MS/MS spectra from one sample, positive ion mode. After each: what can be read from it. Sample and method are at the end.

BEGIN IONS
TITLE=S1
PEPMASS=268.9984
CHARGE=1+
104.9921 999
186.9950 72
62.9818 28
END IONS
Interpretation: Reads as salt cluster ion (C6H9O6Na4+). Elutes at 897 s.

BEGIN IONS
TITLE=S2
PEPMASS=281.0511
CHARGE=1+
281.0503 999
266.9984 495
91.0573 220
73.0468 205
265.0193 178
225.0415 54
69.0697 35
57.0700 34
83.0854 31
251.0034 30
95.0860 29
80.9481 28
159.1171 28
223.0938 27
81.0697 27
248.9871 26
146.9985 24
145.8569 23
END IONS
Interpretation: Reads as siloxane background ion. Elutes at 896 s.

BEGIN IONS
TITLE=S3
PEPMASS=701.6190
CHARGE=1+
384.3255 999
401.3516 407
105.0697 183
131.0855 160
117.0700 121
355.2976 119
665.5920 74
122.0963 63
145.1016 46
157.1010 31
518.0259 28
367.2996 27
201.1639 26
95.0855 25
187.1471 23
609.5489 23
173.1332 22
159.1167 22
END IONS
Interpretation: Best ion formula, uncertain: C44H81N2O4+. Elutes at 899 s.
Peak formulas, by exact mass: m/z 105.0697 C8H9+; m/z 117.0700 C9H9+; m/z 122.0963 C8H12N+; m/z 131.0855 C10H11+; m/z 145.1016 C11H13+; m/z 355.2976 C25H39O+; m/z 384.3255 C26H42NO+; m/z 401.3516 C26H45N2O+
Candidates for C44H80N2O4 [M+H]+, with the chance of each: 0.47 CCCCCCC(O)CCCCCCCCCCC(=O)NCc1cccc(CNC(=O)CCCCCCCCCCC(O)CCCCCC)c1; 0.53 other

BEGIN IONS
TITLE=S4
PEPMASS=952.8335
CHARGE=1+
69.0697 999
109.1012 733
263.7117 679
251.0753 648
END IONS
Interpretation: Likely formula C61H106O6 ([M+NH4]+, ion C61H110NO6+). Elutes at 901 s.
Peak formulas, by exact mass: m/z 69.0697 C5H9+; m/z 109.1012 C8H13+

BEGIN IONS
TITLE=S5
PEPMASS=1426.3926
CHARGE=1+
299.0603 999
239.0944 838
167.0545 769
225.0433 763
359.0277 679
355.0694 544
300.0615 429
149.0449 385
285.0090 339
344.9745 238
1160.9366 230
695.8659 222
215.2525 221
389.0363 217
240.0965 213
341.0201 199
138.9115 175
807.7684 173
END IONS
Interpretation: Reads as siloxane background ion. Elutes at 896 s.

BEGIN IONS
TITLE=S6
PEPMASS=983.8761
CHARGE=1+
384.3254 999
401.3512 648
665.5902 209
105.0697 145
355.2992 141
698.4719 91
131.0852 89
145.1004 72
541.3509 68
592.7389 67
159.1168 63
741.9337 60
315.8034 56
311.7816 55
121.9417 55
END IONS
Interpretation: Fragments with one fitting formula: 159.1168 C12H15+, 145.1004 C11H13+, 131.0852 C10H11+, 105.0697 C8H9+. Elutes at 894 s.

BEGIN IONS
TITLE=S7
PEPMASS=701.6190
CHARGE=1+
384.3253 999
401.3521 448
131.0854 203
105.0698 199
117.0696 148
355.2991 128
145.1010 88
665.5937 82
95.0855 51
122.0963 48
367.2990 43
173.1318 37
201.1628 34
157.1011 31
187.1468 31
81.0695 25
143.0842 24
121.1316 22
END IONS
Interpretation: Best ion formula, uncertain: C44H81N2O4+. Elutes at 892 s.
Peak formulas, by exact mass: m/z 95.0855 C7H11+; m/z 105.0698 C8H9+; m/z 117.0696 C9H9+; m/z 122.0963 C8H12N+; m/z 131.0854 C10H11+; m/z 145.1010 C11H13+; m/z 355.2991 C25H39O+; m/z 367.2990 C26H39O+; m/z 384.3253 C26H42NO+; m/z 401.3521 C26H45N2O+
Candidates for C44H80N2O4 [M+H]+, with the chance of each: 0.47 CCCCCCC(O)CCCCCCCCCCC(=O)NCc1cccc(CNC(=O)CCCCCCCCCCC(O)CCCCCC)c1; 0.53 other

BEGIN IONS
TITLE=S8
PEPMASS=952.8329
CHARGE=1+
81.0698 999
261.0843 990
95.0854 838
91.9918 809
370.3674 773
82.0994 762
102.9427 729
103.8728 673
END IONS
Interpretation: Best ion formula, uncertain: C61H110NO6+. Much of the strong signal is not assigned to this ion. Elutes at 893 s.

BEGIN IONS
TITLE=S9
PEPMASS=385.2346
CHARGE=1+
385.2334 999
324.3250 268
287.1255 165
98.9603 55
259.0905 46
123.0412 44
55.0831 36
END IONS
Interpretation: Best ion formula, uncertain: C22H34NaO4+. Elutes at 897 s.

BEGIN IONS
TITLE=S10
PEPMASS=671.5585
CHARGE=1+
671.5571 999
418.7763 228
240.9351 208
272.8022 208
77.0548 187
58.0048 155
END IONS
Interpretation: Reads as inorganic or metal-containing ion. Elutes at 893 s.

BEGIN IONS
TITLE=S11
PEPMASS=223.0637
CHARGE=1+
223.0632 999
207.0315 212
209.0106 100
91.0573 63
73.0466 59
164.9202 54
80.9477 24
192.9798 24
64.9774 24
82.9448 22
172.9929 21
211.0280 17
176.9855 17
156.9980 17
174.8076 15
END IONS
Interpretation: Reads as siloxane background ion. Elutes at 899 s.

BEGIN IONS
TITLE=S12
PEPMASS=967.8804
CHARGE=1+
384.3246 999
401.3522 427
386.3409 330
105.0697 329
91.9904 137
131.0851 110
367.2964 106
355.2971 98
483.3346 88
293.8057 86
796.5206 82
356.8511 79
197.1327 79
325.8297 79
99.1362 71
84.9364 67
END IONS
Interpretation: Fragments with one fitting formula: 131.0851 C10H11+, 105.0697 C8H9+. Elutes at 898 s.

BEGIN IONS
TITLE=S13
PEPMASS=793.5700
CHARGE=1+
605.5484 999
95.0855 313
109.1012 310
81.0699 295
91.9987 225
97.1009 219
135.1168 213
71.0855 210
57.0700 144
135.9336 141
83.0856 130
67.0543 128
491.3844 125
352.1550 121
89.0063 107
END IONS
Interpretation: Fragments with one fitting formula: 135.1168 C10H15+, 109.1012 C8H13+, 97.1009 C7H13+, 95.0855 C7H11+, 83.0856 C6H11+, 81.0699 C6H9+, 71.0855 C5H11+, 67.0543 C5H7+, 57.0700 C4H9+. Elutes at 892 s.

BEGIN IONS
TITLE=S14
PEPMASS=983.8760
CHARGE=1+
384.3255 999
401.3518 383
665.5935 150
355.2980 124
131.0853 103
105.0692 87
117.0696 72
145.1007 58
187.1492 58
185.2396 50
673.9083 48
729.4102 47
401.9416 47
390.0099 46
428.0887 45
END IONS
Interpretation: Fragments with one fitting formula: 145.1007 C11H13+, 131.0853 C10H11+, 117.0696 C9H9+, 105.0692 C8H9+. Elutes at 901 s.

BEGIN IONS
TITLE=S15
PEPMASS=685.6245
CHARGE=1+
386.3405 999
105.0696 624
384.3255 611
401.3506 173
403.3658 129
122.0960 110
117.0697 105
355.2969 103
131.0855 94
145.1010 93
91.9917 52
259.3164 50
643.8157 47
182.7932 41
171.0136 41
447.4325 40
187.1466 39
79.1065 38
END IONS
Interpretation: Best ion formula, uncertain: C44H81N2O3+. Elutes at 895 s.
Peak formulas, by exact mass: m/z 105.0696 C8H9+; m/z 117.0697 C9H9+; m/z 122.0960 C8H12N+; m/z 131.0855 C10H11+; m/z 145.1010 C11H13+; m/z 384.3255 C26H42NO+; m/z 386.3405 C26H44NO+; m/z 401.3506 C26H45N2O+
Candidates for C44H80N2O3 [M+H]+, with the chance of each: 0.15 CCCCCCCCCCCCCCCCCC(=O)NCc1cccc(CNC(=O)CCCCCCCCCCC(O)CCCCCC)c1; 0.04 CCCCCCCCCCCCCCCCCC(=O)NCc1ccc(CNC(=O)CCCCCCCCCCC(O)CCCCCC)cc1 (in silico); 0.81 other

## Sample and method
Sample origin: Homo sapiens
Mass spectrometer: Thermo Q Exactive Orbitrap
Genotype: wild type
Method: reversed phase C18, positive mode
Material: lung cancer cells
Strain: A549
Treatment: 13C3 serine tracer
Time: 24 hours
Title: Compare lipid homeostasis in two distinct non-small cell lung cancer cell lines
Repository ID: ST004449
